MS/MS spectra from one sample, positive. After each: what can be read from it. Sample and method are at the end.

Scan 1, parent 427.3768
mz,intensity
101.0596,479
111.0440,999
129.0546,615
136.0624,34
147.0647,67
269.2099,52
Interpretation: C26H51O4+; most likely C26H50O4 as [M+H]+. No structure assigned. Retention 75 s.
Annotated peaks: 101.0596: C5H9O2+; 111.0440: C6H7O2+; 129.0546: C6H9O3+; 147.0647: C6H11O4+; 269.2099: C16H29O3+ (loss of C10H22O)
Structure candidates for C26H50O4 [M+H]+, most likely first: 0.21 bis(8-methylnonyl) hexanedioate, CC(C)CCCCCCCOC(=O)CCCCC(=O)OCCCCCCCC(C)C; 0.08 didecyl hexanedioate, CCCCCCCCCCOC(=O)CCCCC(=O)OCCCCCCCCCC; 0.03 bis(5-methyl-2-propan-2-ylhexyl) hexanedioate, CC(C)CCC(COC(=O)CCCCC(=O)OCC(CCC(C)C)C(C)C)C(C)C; 0.68 something else

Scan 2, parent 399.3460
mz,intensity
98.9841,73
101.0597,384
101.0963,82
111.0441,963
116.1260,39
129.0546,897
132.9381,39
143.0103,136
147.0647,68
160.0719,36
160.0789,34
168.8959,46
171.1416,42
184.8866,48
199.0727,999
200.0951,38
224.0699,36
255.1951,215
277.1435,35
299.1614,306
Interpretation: Composition C24H47O4+; not identified further. Class: Fatty Acyls. Retention 87 s.
Annotated peaks: 101.0597: C5H9O2+; 101.0963: C6H13O+; 111.0441: C6H7O2+; 129.0546: C6H9O3+; 147.0647: C6H11O4+; 255.1951: C15H27O3+ (loss of C9H20O)

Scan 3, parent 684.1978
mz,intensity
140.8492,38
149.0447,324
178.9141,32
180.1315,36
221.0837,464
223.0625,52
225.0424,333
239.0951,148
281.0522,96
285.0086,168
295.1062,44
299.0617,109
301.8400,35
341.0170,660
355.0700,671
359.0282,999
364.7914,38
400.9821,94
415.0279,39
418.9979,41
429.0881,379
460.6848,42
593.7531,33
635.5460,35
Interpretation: Reads as siloxane background ion. Retention 92 s.

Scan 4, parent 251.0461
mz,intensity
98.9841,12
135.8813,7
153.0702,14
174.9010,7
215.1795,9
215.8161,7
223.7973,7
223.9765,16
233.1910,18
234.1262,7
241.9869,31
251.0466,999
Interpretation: Reads as inorganic or metal-containing ion. Retention 108 s.

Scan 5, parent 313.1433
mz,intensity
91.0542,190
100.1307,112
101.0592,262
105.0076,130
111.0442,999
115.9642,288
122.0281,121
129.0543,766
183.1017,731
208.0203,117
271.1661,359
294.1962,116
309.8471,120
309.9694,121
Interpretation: Best ion formula, uncertain: C19H21O4+. Retention 110 s.
Annotated peaks: 91.0542: C7H7+; 101.0592: C5H9O2+; 111.0442: C6H7O2+; 129.0543: C6H9O3+ (loss of C13H12O); 183.1017: C10H15O3+ (loss of C9H6O)

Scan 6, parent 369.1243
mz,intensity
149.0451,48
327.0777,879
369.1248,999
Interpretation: Tentatively 2-Isopropylphenyl diphenyl phosphate, CC(C)c1ccccc1OP(=O)(Oc1ccccc1)Oc1ccccc1 (C21H21O4P, [M+H]+). This scan alone may not settle the call. Retention 122 s.
Annotated peaks: 327.0777: C18H16O4P+ (loss of C3H6); 369.1248: C21H22O4P+ (precursor)
Structure candidates for C21H21O4P [M+H]+, most likely first: 0.60 2-Isopropylphenyl diphenyl phosphate, CC(C)c1ccccc1OP(=O)(Oc1ccccc1)Oc1ccccc1; 0.03 diphenyl (4-propan-2-ylphenyl) phosphate, CC(C)c1ccc(OP(=O)(Oc2ccccc2)Oc2ccccc2)cc1; 0.37 something else

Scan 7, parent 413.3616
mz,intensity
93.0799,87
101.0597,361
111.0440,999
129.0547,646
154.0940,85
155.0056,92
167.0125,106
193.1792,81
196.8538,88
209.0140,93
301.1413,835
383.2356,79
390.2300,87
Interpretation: C25H49O4+; most likely C25H48O4 as [M+H]+. No structure assigned. Retention 123 s.
Annotated peaks: 101.0597: C5H9O2+; 111.0440: C6H7O2+; 129.0547: C6H9O3+

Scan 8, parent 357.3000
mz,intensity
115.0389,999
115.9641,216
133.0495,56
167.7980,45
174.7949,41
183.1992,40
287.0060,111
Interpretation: Best ion formula, uncertain: C21H41O4+. Retention 129 s.
Annotated peaks: 115.0389: C5H7O3+; 133.0495: C5H9O4+

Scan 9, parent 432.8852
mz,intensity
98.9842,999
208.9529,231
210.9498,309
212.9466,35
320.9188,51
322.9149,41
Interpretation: Reads as inorganic or metal-containing ion. Retention 134 s.

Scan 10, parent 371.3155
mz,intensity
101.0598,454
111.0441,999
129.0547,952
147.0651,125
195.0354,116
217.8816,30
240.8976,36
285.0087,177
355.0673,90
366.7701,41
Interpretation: C22H43O4+; most likely C22H42O4 as [M+H]+. No structure assigned. Retention 137 s.
Annotated peaks: 101.0598: C5H9O2+; 111.0441: C6H7O2+; 129.0547: C6H9O3+; 147.0651: C6H11O4+
Structure candidates for C22H42O4 [M+H]+, most likely first: 0.30 Di(2-ethylhexyl) adipate, CCCCC(CC)COC(=O)CCCCC(=O)OCC(CC)CCCC; 0.07 Dioctyl adipate, CCCCCCCCOC(=O)CCCCC(=O)OCCCCCCCC; 0.63 something else

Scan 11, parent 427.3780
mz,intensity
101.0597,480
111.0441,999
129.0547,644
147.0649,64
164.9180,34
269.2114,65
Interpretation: C26H51O4+; most likely C26H50O4 as [M+H]+. No structure assigned. Retention 138 s.
Annotated peaks: 101.0597: C5H9O2+; 111.0441: C6H7O2+; 129.0547: C6H9O3+; 147.0649: C6H11O4+; 269.2114: C16H29O3+ (loss of C10H22O)
Structure candidates for C26H50O4 [M+H]+, most likely first: 0.21 bis(8-methylnonyl) hexanedioate, CC(C)CCCCCCCOC(=O)CCCCC(=O)OCCCCCCCC(C)C; 0.08 didecyl hexanedioate, CCCCCCCCCCOC(=O)CCCCC(=O)OCCCCCCCCCC; 0.03 bis(5-methyl-2-propan-2-ylhexyl) hexanedioate, CC(C)CCC(COC(=O)CCCCC(=O)OCC(CCC(C)C)C(C)C)C(C)C; 0.68 something else

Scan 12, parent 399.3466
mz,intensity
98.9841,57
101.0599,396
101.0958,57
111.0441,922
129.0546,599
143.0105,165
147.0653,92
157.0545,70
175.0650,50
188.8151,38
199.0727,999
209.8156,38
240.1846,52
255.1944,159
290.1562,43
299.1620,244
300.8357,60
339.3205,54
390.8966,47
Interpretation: Composition C24H47O4+; not identified further. Retention 150 s.
Annotated peaks: 101.0599: C5H9O2+; 101.0958: C6H13O+; 111.0441: C6H7O2+; 129.0546: C6H9O3+; 147.0653: C6H11O4+; 255.1944: C15H27O3+ (loss of C9H20O)

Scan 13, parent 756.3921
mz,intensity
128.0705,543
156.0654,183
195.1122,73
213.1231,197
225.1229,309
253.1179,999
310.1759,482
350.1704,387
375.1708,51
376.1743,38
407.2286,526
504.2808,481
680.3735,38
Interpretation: Low-mass fragments fit 156.0654 C7H10NO3+, 128.0705 C6H10NO2+. Formula: undetermined. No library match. Retention 160 s.

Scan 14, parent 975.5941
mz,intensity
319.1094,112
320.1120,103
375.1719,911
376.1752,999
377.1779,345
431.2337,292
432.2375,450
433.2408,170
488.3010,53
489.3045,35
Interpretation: Best ion formula, uncertain: C58H87O8P2+. The selected precursor is its M+2 isotope peak. Retention 166 s.

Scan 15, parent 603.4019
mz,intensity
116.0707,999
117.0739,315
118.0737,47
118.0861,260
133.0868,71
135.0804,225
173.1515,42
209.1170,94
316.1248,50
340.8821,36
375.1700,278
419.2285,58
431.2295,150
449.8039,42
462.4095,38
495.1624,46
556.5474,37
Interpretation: Low-mass fragments fit 135.0804 C9H11O+, 118.0861 C5H12NO2+, 116.0707 C5H10NO2+. Formula: undetermined. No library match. Retention 184 s.

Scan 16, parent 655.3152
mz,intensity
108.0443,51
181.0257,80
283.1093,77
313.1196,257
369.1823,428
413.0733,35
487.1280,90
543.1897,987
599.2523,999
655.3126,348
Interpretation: Mass differences fit C4H8 to 599.2523. Low-mass fragments fit 108.0443 C6H6NO+. Candidate ion formulas, none certain: C40H44N2NaO5+ 0.44. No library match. Retention 188 s.

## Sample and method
Organism or sample type: Homo sapiens
MS platform: LTQ Orbitrap Velos
Preparation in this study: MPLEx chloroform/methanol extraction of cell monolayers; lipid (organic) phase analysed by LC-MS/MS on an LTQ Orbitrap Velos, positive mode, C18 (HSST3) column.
Treatment: mock infection
Material: cultured lung cells, lipid extract
Method: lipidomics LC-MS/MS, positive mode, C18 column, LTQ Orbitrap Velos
Time: 24 h
Extract: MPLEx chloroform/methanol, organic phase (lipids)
Strain: Calu-3
Project: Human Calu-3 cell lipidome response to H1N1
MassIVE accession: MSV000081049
